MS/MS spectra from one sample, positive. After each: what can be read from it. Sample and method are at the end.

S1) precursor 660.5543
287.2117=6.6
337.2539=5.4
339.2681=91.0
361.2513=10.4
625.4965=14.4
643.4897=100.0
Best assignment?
Best ion formula, uncertain: C41H74NO5+. A better scan would help confirm this. Much of the strong signal is not assigned to this ion. tR 22.1 min.

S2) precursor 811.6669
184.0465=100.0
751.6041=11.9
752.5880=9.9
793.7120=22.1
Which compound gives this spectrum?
Best ion formula, uncertain: C47H92N2O6P+. A better scan would help confirm this. tR 22.2 min.

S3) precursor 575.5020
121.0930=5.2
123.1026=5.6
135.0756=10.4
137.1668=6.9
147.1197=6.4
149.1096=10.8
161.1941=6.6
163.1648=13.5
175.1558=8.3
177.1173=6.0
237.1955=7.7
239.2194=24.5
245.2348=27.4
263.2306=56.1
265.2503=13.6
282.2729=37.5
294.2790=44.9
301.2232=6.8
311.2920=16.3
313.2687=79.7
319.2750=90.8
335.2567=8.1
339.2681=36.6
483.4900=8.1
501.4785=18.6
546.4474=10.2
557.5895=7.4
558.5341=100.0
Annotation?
Best ion formula, uncertain: C37H67O4+. Much of the strong signal is not assigned to this ion. tR 22.2 min.

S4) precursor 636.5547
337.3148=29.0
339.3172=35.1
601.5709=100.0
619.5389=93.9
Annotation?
Best ion formula, uncertain: C39H74NO5+. A better scan would help confirm this. Much of the strong signal is not assigned to this ion. tR 22.3 min.

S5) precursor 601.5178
93.0698=9.2 <C7H9+>
95.0854=40.1 <C7H11+>
97.1011=12.3 <C7H13+>
107.0856=9.8 <C8H11+>
109.1013=28.7 <C8H13+>
111.1169=6.3 <C8H15+>
119.0857=4.6 <C9H11+>
121.1013=22.0 <C9H13+>
123.1170=18.3 <C9H15+>
133.1015=7.0 <C10H13+>
135.1171=21.0 <C10H15+>
137.1328=10.1 <C10H17+>
147.1172=6.2 <C11H15+>
149.1328=13.0 <C11H17+>
151.1484=6.6 <C11H19+>
161.1329=7.0 <C12H17+>
163.1484=9.2 <C12H19+>
165.1641=4.4 <C12H21+>
175.1485=6.9 <C13H19+>
245.2270=7.3 <C18H29+>
247.2427=6.3 <C18H31+>
263.2376=21.0 <C18H31O+>
265.2531=10.0 <C18H33O+>
527.4837=14.5 <C36H63O2+ loss of C3H6O2>
528.4871=4.7
545.4941=20.7 <C36H65O3+ loss of C3H4O>
546.4974=7.2
601.5201=100.0 <C39H69O4+ (precursor)>
Identity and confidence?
Best ion formula, uncertain: C39H69O4+. Estimated probability 0.85. tR 22.3 min.

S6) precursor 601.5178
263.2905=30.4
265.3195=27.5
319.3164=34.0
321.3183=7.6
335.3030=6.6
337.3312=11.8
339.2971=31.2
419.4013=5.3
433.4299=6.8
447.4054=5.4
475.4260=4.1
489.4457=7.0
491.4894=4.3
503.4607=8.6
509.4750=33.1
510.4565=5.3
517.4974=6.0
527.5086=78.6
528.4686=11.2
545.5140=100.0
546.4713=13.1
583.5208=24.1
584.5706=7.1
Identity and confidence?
Best ion formula, uncertain: C39H69O4+. A better scan would help confirm this. Much of the strong signal is not assigned to this ion. tR 22.3 min.

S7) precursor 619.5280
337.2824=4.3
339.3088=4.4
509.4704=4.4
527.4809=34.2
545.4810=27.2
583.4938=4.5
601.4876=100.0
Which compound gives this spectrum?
Ion formula C39H71O5+; adduct and structure open. A better scan would help confirm this. Much of the strong signal is not assigned to this ion. tR 22.3 min.

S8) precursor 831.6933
184.0734=100.0 <C5H15NO4P+>
Which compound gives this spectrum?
Likely formula C47H95N2O7P ([M+H]+, ion C47H96N2O7P+). Estimated probability 0.83. tR 22.4 min.

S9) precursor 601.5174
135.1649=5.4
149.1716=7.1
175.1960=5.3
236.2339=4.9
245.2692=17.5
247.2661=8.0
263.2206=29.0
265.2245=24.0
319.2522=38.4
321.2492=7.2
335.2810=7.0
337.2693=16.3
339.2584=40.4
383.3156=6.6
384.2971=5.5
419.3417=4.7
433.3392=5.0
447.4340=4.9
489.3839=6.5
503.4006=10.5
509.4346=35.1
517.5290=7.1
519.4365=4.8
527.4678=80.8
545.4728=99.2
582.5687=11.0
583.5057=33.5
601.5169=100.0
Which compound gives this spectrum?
Best ion formula, uncertain: C39H69O4+. A better scan would help confirm this. tR 22.4 min.

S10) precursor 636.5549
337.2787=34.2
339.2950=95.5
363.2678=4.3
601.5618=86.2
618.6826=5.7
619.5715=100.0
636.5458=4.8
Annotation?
Ion formula C39H74NO5+; adduct and structure open. A better scan would help confirm this. Much of the strong signal is not assigned to this ion. tR 22.6 min.

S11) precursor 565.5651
281.2960=27.5 <C18H37N2+>
282.2796=100.0 <C18H36NO+>
283.2828=18.2
299.3064=46.1 <C18H39N2O+>
300.3097=8.1
309.3272=25.7 <C20H41N2+>
310.3106=96.1 <C20H40NO+>
311.3143=20.0
327.3374=47.7 <C20H43N2O+>
328.3408=9.7
Annotation?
[M+H]+ of C36H72N2O2; probably N-[2-(hexadecanoylamino)ethyl]octadecanamide, CCCCCCCCCCCCCCCCCC(=O)NCCNC(=O)CCCCCCCCCCCCCCC or a near isomer. Estimated probability 0.73. tR 22.6 min.
Structure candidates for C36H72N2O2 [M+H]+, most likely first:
- N-[2-(hexadecanoylamino)ethyl]octadecanamide, CCCCCCCCCCCCCCCCCC(=O)NCCNC(=O)CCCCCCCCCCCCCCC, p=0.73
- other, p=0.27

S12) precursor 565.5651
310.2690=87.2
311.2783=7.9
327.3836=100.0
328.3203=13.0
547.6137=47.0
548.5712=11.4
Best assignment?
Ion formula C36H73N2O2+; adduct and structure open. A better scan would help confirm this. Much of the strong signal is not assigned to this ion. tR 22.6 min.

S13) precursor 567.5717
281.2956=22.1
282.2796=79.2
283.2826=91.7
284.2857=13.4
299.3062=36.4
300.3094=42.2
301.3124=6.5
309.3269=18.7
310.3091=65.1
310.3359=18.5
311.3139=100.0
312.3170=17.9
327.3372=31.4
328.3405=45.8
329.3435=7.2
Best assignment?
Ion formula C36H73N2O2+; adduct and structure open. What was isolated is the M+2 isotope of that ion. tR 22.7 min.

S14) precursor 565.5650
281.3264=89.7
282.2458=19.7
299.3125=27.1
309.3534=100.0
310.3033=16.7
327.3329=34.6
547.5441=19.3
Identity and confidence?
Ion formula C36H73N2O2+; adduct and structure open. A better scan would help confirm this. Much of the strong signal is not assigned to this ion. tR 22.8 min.

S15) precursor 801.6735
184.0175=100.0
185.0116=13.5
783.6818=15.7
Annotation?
Best ion formula, uncertain: C46H92N2O6P+. What was isolated is the M+2 isotope of that ion. tR 22.8 min.

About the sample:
Organism: Homo sapiens
This injection: method: LC-MS positive mode, Orbitrap Velos, CSH column; extract: modified Folch chloroform/methanol; material: plasma
Project: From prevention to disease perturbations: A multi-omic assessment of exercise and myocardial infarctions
